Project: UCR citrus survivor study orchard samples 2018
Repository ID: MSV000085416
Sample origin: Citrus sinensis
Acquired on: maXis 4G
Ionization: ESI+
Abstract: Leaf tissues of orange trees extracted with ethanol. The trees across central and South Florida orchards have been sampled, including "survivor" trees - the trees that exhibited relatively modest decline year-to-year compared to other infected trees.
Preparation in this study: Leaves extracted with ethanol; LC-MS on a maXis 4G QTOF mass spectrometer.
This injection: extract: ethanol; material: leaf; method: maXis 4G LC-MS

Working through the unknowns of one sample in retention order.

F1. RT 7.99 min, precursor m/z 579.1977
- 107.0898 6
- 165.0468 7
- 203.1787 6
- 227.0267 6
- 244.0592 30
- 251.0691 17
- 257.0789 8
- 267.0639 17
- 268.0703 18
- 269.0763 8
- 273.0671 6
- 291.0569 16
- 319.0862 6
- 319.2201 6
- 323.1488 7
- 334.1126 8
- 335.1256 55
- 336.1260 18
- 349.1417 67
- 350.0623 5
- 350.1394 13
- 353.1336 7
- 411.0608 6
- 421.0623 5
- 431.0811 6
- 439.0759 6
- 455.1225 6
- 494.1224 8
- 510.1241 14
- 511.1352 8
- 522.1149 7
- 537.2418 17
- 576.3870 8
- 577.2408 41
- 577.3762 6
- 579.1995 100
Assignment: C33H32NaO8+; most likely C33H32O8 as [M+Na]+. No structure assigned. A better scan would help confirm this.
Peak formulas, by exact mass: 203.1787 C15H23+; 251.0691 C16H11O3+; 257.0789 C13H14NaO4+; 267.0639 C16H11O4+; 268.0703 C14H13NaO4+•; 323.1488 C17H23O6+; 335.1256 C19H20NaO4+; 349.1417 C20H22NaO4+; 511.1352 C28H24NaO8+; 579.1995 C33H32NaO8+ precursor
Candidates for C33H32O8 [M+Na]+, with the chance of each: C=CC(C)(C)c1c2c(c(OC3c4c(ccc5ccc(=O)oc45)OC(C)(C)C3O)c3ccc(=O)oc13)C=CC(C)(C)O2, p=0.08; C=CC(C)(C)c1c2c(cc3ccc(=O)oc13)C(OC1c3c(ccc4ccc(=O)oc34)OC(C)(C)C1O)=CC(C)(C)O2, p=0.03; other, p=0.89

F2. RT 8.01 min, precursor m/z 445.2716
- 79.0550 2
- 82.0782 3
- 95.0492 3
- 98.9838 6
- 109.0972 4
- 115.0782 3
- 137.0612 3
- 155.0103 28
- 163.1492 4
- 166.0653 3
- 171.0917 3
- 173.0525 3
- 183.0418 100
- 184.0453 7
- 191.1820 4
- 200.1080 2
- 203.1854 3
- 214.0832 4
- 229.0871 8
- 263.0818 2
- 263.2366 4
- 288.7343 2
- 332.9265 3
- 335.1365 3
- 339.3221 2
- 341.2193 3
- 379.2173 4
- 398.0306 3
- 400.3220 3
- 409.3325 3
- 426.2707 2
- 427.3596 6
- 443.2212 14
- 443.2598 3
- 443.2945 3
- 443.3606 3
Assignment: Tentative composition C22H41N2O5S+. A better scan would help confirm this.

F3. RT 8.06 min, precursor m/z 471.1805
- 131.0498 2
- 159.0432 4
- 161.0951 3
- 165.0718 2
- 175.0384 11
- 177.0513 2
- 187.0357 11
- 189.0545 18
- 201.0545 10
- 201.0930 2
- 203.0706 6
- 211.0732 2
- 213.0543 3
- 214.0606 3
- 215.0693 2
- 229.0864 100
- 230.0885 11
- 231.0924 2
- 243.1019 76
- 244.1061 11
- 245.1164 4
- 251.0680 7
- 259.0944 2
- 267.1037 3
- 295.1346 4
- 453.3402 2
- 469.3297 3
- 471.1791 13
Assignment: C29H27O6+; most likely C29H26O6 as [M+H]+. No structure assigned.
Peak formulas, by exact mass: 159.0432 C10H7O2+; 175.0384 C10H7O3+; 189.0545 C11H9O3+; 201.0545 C12H9O3+; 203.0706 C12H11O3+; 229.0864 C14H13O3+; 243.1019 C15H15O3+; 471.1791 C29H27O6+ precursor

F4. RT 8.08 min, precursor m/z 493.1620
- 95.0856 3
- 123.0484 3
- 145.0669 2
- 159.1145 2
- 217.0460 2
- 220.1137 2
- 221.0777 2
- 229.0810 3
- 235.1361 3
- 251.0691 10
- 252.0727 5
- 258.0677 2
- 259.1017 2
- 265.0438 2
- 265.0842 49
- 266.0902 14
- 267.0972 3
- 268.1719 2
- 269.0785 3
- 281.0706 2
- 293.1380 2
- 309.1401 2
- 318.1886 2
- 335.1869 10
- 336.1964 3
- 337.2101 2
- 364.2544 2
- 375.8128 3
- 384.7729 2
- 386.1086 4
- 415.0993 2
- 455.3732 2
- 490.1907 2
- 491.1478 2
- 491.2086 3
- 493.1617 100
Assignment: C29H26NaO6+; most likely C29H26O6 as [M+Na]+. No structure assigned. A better scan would help confirm this.
Peak formulas, by exact mass: 95.0856 C7H11+; 217.0460 C10H10NaO4+; 221.0777 C10H14NaO4+; 251.0691 C16H11O3+; 265.0842 C15H14NaO3+; 269.0785 C14H14NaO4+; 493.1617 C29H26NaO6+ precursor

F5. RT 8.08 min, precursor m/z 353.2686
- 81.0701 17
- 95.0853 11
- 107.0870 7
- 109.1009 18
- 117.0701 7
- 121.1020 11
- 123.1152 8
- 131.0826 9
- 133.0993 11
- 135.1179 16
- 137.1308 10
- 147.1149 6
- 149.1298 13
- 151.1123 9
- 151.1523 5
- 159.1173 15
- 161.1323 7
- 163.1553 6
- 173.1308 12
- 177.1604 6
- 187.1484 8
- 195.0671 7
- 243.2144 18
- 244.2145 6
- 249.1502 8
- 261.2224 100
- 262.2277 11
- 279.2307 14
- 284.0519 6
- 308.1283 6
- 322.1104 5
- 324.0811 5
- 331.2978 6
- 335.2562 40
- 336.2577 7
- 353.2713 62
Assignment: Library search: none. Formula: undetermined. Fragments with one fitting formula: 163.1553 C6H19N4O+, 161.1323 C12H17+, 117.0701 C9H9+, 109.1009 C8H13+, 95.0853 C7H11+, 81.0701 C6H9+.

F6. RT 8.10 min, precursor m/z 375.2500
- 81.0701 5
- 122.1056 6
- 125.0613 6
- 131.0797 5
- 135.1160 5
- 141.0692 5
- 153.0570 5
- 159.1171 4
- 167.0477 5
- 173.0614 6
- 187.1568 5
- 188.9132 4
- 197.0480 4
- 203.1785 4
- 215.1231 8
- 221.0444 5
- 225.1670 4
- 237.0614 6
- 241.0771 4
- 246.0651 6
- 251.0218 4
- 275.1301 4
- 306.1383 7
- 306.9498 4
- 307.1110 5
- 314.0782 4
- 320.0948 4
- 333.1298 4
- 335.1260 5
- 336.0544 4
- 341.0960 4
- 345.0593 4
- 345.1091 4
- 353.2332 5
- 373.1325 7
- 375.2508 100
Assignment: Tentative composition C21H36NaO4+. Another ion of the same compound would help confirm this.

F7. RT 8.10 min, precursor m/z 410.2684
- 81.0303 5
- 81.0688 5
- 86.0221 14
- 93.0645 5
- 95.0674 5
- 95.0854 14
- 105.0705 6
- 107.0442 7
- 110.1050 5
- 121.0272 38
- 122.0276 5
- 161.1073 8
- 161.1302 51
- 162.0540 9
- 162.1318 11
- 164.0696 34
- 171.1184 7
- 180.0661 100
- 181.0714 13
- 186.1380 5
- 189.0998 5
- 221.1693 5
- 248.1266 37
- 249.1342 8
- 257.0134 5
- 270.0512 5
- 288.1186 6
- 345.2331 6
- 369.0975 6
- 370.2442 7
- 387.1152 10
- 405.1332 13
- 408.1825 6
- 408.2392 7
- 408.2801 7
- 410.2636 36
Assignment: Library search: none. Formula: undetermined. Fragments with one fitting formula: 161.1073 C10H13N2+, 95.0854 C7H11+.

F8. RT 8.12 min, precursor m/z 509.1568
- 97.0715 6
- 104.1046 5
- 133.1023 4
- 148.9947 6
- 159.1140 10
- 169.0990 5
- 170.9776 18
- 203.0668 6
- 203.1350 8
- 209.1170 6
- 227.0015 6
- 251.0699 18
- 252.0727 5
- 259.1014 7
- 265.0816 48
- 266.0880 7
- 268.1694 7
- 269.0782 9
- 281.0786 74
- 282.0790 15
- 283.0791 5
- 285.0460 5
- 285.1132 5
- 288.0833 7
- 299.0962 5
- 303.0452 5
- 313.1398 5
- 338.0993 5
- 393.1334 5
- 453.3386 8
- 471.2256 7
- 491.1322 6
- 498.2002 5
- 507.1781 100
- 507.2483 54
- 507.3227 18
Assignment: Tentative composition C29H26NaO7+. A better scan would help confirm this. Some main peaks are unassigned, so the spectrum may be mixed.

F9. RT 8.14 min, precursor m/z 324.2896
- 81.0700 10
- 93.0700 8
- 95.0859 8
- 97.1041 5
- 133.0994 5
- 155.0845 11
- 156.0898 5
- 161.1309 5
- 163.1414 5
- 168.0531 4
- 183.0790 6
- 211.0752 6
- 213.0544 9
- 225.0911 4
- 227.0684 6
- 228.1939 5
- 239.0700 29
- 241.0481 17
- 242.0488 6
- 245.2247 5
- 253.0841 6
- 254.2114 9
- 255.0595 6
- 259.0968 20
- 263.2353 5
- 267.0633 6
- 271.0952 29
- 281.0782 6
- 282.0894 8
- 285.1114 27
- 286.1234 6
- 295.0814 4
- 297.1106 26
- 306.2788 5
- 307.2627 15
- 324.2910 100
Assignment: C20H38NO2+; most likely C20H37NO2 as [M+H]+. No structure assigned.

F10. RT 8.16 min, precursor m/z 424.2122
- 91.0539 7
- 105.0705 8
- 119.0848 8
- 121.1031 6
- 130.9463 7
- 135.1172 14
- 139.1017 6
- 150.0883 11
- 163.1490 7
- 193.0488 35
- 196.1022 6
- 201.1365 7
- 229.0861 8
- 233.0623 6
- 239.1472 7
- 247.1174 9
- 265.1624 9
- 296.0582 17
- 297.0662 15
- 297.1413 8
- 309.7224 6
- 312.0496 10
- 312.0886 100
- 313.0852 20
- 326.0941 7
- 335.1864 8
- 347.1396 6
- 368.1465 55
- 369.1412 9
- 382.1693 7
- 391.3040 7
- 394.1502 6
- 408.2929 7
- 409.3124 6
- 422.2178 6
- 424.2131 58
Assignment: The ion is C25H30NO5+. A better scan would help confirm this.

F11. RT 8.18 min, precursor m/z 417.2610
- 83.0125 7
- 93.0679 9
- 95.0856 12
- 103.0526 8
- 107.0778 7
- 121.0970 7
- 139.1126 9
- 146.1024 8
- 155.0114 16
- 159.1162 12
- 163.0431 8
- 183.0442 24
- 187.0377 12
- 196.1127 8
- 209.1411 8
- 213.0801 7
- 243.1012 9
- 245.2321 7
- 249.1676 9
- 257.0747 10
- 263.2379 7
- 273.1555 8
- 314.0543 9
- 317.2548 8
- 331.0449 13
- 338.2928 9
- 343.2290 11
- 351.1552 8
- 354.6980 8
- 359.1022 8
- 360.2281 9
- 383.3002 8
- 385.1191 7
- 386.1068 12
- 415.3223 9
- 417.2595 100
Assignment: Tentative composition C23H38NaO5+. A better scan would help confirm this.

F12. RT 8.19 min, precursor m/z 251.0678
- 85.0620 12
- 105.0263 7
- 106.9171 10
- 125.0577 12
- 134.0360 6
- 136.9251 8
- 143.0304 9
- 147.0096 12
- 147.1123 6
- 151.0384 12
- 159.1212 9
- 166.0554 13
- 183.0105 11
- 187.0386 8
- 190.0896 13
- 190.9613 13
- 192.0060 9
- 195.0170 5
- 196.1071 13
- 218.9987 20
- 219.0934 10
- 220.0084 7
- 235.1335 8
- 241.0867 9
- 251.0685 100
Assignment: The ion is C14H12NaO3+. Another ion of the same compound would help confirm this.

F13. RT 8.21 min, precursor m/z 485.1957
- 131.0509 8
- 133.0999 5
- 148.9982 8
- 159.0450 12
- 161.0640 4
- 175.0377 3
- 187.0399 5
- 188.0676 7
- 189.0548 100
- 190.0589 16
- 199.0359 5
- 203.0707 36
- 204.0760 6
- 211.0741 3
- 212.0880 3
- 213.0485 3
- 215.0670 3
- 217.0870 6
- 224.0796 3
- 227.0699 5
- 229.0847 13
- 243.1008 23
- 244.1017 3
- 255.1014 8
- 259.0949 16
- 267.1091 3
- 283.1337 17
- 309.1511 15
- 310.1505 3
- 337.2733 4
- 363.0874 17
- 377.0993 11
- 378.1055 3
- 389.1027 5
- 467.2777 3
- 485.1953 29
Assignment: C30H29O6+; most likely C30H28O6 as [M+H]+. No structure assigned. Likely class: Coumarins and derivatives.
Peak formulas, by exact mass: 189.0548 C11H9O3+; 203.0707 C12H11O3+; 227.0699 C14H11O3+; 229.0847 C14H13O3+; 243.1008 C15H15O3+; 255.1014 C16H15O3+; 389.1027 C23H17O6+; 485.1953 C30H29O6+ precursor

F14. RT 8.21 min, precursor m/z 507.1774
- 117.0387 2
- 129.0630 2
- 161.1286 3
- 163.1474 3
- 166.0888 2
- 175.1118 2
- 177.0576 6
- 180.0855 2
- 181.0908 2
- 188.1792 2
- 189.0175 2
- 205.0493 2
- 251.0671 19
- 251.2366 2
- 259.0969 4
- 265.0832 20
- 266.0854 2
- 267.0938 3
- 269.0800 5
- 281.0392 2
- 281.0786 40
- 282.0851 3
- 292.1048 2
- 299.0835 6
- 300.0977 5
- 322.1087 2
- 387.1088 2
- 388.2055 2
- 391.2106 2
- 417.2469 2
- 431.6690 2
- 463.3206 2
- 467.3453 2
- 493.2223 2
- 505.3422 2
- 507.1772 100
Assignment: Tentative composition C30H28NaO6+. A better scan would help confirm this.
Peak formulas, by exact mass: 163.1474 C12H19+; 175.1118 C12H15O+; 205.0493 C11H9O4+; 251.0671 C14H12NaO3+; 259.0969 C15H15O4+; 265.0832 C15H14NaO3+; 269.0800 C16H13O4+; 281.0786 C15H14NaO4+; 507.1772 C30H28NaO6+ precursor

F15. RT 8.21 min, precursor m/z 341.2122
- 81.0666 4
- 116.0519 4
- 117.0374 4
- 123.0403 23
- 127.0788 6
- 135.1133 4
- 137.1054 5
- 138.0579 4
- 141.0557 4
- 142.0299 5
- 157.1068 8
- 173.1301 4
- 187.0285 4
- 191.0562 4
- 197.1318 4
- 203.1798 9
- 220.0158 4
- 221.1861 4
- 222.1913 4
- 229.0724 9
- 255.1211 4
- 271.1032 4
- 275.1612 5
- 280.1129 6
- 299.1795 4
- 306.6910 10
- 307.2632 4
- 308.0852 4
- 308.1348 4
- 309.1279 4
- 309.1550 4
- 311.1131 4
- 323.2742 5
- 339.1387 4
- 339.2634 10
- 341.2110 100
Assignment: Tentative composition C22H29O3+. A better scan would help confirm this.

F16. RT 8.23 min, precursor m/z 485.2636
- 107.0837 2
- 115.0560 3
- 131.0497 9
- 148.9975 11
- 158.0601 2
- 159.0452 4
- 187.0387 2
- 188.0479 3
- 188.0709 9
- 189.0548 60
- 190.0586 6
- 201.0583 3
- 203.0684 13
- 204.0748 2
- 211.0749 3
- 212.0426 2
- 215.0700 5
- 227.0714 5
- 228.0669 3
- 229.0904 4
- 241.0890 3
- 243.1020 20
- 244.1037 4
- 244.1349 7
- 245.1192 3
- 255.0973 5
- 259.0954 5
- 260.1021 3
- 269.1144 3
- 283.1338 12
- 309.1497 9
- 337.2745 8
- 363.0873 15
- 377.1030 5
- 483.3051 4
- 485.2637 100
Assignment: Tentatively CCCCCC=CCC=CCCCCCCCC(=O)OCC(O)COP(=O)(O)OCC or a related isomer (C23H43O7P, [M+Na]+). A better scan would help confirm this.
Peak formulas, by exact mass: 131.0497 C9H7O+; 148.9975 C2H7NaO4P+; 189.0548 C11H9O3+; 211.0749 C14H11O2+; 215.0700 C13H11O3+; 243.1020 C15H15O3+; 269.1144 C10H22O6P+; 337.2745 C21H37O3+; 485.2637 C23H43NaO7P+ precursor
Candidates for C23H43O7P [M+Na]+, with the chance of each: CCCCCC=CCC=CCCCCCCCC(=O)OCC(O)COP(=O)(O)OCC, p=0.62; other, p=0.38
